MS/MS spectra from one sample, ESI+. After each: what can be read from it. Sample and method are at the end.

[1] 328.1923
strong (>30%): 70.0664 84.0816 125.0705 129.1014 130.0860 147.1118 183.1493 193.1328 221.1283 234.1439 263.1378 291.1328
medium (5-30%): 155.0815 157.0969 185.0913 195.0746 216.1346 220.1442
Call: By mass alone: 130.0860 C6H12NO2+, 125.0705 C6H9N2O+. Retention time: 69 s.

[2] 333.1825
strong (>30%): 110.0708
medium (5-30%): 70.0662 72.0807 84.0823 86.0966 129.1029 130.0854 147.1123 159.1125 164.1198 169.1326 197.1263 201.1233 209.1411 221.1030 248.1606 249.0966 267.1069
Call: By mass alone: 159.1125 C7H15N2O2+, 147.1123 C6H15N2O2+, 110.0708 C5H8N3+. Retention time: 60 s.

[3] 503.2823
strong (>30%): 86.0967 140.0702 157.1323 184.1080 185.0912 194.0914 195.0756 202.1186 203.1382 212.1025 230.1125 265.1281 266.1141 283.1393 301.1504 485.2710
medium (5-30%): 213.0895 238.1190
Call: Precursor loses H2O to 485.2710. Peaks explained: 301.1504 C12H21N4O5+, 230.1125 C9H16N3O4+, 212.1025 C9H14N3O3+, 185.0912 C8H13N2O3+, 184.1080 C8H14N3O2+, 140.0702 C7H10NO2+. Ion C21H39N6O8+, likely [M+H]+ of C21H38N6O8; structure open. Class: Carboxylic acids and derivatives. Retention time: 80 s.
Structure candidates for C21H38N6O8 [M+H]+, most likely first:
CC(C)CC(NC(=O)C(C)NC(=O)C(NC(=O)C(N)CCC(N)=O)C(C)O)C(=O)NC(C)C(=O)O (in silico), p=13%
none of these, p=87%

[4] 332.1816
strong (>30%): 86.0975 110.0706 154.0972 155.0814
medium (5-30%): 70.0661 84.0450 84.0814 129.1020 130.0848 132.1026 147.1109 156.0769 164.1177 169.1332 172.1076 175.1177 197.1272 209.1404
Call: Fragments: 155.0814 C7H11N2O2+, 110.0706 C5H8N3+. Ion C14H26N3O6+, likely [M+H]+ of C14H25N3O6; structure open. Retention time: 59 s.

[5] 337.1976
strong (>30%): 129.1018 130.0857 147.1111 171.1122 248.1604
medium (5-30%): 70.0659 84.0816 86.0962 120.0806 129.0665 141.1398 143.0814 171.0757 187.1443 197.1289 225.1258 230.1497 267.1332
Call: By mass alone: 171.1122 C8H15N2O2+, 130.0857 C6H12NO2+, 86.0962 C5H12N+. Retention time: 50 s.

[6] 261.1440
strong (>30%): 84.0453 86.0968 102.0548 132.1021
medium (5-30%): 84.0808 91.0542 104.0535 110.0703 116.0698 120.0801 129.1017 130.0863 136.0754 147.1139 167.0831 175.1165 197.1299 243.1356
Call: Precursor loses C5H7NO3 to 132.1021. Fragment formulas: 132.1021 C6H14NO2+, 130.0863 C6H12NO2+, 102.0548 C4H8NO2+, 86.0968 C5H12N+. Ion C11H21N2O5+, likely [M+H]+ of C11H20N2O5; structure open. Class: Carboxylic acids and derivatives. Retention time: 47 s.
Structure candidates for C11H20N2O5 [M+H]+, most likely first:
Glu-Leu, CC(C)CC(NC(=O)C(N)CCC(=O)O)C(=O)O, p=50%
glutamylisoleucine, CCC(C)C(NC(=O)C(N)CCC(=O)O)C(=O)O, p=4%
none of these, p=46%

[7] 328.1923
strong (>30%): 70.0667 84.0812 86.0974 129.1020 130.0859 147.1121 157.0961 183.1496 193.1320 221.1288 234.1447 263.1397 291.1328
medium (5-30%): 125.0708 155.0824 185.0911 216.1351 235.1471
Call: By mass alone: 130.0859 C6H12NO2+, 125.0708 C6H9N2O+. Retention time: 66 s.

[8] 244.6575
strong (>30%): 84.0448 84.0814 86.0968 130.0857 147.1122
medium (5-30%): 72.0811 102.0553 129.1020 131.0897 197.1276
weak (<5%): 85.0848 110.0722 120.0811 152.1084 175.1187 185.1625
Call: Unknown. Retention time: 42 s.

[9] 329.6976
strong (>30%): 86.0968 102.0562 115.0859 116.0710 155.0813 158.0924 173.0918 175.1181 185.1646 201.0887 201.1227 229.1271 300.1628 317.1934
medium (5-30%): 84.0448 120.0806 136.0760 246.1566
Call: By mass alone: 115.0859 C5H11N2O+, 86.0968 C5H12N+, 84.0448 C4H6NO+. Retention time: 51 s.

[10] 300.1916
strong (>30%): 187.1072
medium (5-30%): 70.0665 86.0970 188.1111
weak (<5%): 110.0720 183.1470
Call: Ion C14H26N3O4+, likely [M+H]+ of C14H25N3O4; structure open. Retention time: 61 s.
Structure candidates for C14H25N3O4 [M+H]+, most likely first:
Ile-Pro-Ala, CCC(C)C(N)C(=O)N1CCCC1C(=O)NC(C)C(=O)O, p=16%
Leu-Pro-Ala, CC(C)CC(N)C(=O)N1CCCC1C(=O)NC(C)C(=O)O, p=11%
none of these, p=73%

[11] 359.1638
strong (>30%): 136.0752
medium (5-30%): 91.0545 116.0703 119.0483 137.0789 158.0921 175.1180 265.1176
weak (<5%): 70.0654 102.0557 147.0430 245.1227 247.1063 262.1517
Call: By mass alone: 158.0921 C6H12N3O2+, 136.0752 C8H10NO+, 91.0545 C7H7+. Retention time: 49 s.

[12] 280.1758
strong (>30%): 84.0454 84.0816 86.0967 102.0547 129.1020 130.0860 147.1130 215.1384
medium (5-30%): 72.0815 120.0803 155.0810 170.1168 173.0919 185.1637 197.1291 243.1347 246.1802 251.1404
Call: By mass alone: 147.1130 C6H15N2O2+, 130.0860 C6H12NO2+, 102.0547 C4H8NO2+. Retention time: 59 s.

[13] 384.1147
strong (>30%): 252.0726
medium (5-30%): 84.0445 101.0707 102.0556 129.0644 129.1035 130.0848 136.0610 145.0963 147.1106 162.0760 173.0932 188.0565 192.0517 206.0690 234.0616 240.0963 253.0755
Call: Precursor loses C5H8O4 to 252.0726. Main product ions: 252.0726 C9H10N5O4+, 234.0616 C9H8N5O3+, 188.0565 C8H6N5O+, 162.0760 C6H12NO4+, 145.0963 C6H13N2O2+, 101.0707 C4H9N2O+. [M+H]+ of C14H17N5O8, probably S-N6-succinyladenosine, O=C(O)CC(Nc1ncnc2c1ncn2C1OC(CO)C(O)C1O)C(=O)O. Retention time: 47 s.
Structure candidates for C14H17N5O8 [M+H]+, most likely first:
S-N6-succinyladenosine, O=C(O)CC(Nc1ncnc2c1ncn2C1OC(CO)C(O)C1O)C(=O)O, p=83%
none of these, p=17%

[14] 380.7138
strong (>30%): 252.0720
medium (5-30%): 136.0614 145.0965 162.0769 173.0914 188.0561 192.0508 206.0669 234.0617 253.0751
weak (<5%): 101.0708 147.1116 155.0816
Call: By mass alone: 162.0769 C7H8N5+, 145.0965 C6H13N2O2+, 136.0614 C5H6N5+. Retention time: 43 s.

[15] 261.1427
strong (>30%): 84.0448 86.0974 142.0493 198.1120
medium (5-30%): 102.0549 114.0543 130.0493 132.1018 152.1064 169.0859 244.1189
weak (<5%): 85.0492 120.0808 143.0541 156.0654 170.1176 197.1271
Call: By mass alone: 142.0493 C6H8NO3+, 132.1018 C6H14NO2+, 130.0493 C5H8NO3+. Retention time: 70 s.

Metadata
Source: Mus musculus
MS platform: impact
Preparation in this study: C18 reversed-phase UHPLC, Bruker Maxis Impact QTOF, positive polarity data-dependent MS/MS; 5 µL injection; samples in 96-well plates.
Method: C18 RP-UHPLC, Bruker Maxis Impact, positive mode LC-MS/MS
